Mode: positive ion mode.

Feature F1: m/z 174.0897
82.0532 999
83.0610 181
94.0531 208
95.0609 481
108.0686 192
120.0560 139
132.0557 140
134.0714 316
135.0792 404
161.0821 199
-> Low-mass fragments fit 95.0609 C5H7N2+, 83.0610 C4H7N2+. RT = 0.3 min

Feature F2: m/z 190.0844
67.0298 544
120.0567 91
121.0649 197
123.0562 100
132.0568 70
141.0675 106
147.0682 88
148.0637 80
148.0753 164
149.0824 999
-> Precursor loses C2H2O to 148.0753. Low-mass fragments fit 67.0298 C3H3N2+. RT = 0.3 min

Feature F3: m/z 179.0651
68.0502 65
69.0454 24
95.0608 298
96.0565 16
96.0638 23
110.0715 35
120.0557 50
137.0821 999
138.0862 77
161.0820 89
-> Low-mass fragments fit 95.0608 C5H7N2+, 68.0502 C4H6N+. RT = 0.3 min

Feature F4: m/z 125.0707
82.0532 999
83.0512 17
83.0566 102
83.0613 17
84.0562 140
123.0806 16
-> Ion C6H9N2O+, likely [M+H]+ of C6H8N2O; structure open. (p = 0.79). RT = 0.3 min.
Candidates for C6H8N2O [M+H]+, with the chance of each: 2-Methoxy-6-methylpyrazine, COc1cncc(C)n1, p=0.13; 2-(2H-pyrazin-1-yl)acetaldehyde, O=CCN1C=CN=CC1, p=0.06; 1-(1,4-dihydropyrazin-2-yl)ethanone, CC(=O)C1=CNC=CN1, p=0.05; something else, p=0.76

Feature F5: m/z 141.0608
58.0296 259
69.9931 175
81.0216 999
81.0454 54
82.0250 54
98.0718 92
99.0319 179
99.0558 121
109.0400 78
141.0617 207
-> Not annotated. RT = 0.3 min

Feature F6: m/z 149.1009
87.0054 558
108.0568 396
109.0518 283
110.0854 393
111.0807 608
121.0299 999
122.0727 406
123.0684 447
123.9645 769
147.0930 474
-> No confident match or formula. RT = 0.5 min

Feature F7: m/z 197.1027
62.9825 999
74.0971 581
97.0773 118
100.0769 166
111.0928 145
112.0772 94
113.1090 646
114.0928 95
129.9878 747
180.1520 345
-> Composition C8H13N4O2+; not identified further. This scan alone may not settle the call. Much of the strong signal is not assigned to this ion. RT = 0.5 min

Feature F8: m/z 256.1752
69.0465 52
74.8928 50
75.9312 48
89.0602 999 C4H9O2+ from *CCOCCO
95.8700 48
133.0859 436 C6H13O3+ from *CCOCCOCCO
168.2143 57
171.7981 59
239.1488 623 C10H23O6+ (NH3 lost)
244.3098 55
-> [M+NH4]+ of C10H22O6, probably pentaethylene glycol, OCCOCCOCCOCCOCCO. Likely class: Organooxygen compounds. (p = 0.89). RT = 1.5 min.
Candidates for C10H22O6 [M+NH4]+, with the chance of each: pentaethylene glycol, OCCOCCOCCOCCOCCO, p=0.89; something else, p=0.11

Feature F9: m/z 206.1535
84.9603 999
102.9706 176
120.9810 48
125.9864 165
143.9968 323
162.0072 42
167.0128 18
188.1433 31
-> Tentative composition C13H20NO+. This spectrum alone may not be enough to confirm it. Much of the strong signal is not assigned to this ion. RT = 4.6 min

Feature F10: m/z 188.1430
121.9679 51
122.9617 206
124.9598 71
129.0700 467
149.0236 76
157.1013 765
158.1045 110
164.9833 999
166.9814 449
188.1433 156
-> Precursor loses CH5N to 157.1013, C3H9N to 129.0700. RT = 4.6 min

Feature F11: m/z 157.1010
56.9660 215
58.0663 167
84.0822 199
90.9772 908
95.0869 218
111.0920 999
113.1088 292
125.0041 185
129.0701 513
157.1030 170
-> Precursor loses C2H4 to 129.0701. Low-mass fragments fit 95.0869 C7H11+. RT = 4.6 min

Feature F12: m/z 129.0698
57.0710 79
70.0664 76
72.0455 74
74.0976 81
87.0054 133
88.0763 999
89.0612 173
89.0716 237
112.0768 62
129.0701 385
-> No confident match or formula. RT = 4.7 min

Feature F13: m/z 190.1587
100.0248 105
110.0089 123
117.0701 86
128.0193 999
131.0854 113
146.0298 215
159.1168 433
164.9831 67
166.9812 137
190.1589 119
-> Composition C13H20N+; not identified further. Much of the strong signal is not assigned to this ion. RT = 5.3 min

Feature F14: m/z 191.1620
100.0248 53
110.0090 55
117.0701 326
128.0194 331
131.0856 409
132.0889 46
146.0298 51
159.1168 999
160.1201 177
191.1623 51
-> Composition C13H20N+; not identified further. What was isolated is the M+1 isotope of that ion. (p = 0.94). RT = 5.3 min

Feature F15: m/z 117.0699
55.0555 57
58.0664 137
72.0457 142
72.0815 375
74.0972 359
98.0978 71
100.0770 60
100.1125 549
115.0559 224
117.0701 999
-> Tentative composition C9H9+. Another ion of the same compound would help confirm this. Much of the strong signal is not assigned to this ion. RT = 5.3 min

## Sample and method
Source given for the study: Law enforcement seizures, Powder
Preparation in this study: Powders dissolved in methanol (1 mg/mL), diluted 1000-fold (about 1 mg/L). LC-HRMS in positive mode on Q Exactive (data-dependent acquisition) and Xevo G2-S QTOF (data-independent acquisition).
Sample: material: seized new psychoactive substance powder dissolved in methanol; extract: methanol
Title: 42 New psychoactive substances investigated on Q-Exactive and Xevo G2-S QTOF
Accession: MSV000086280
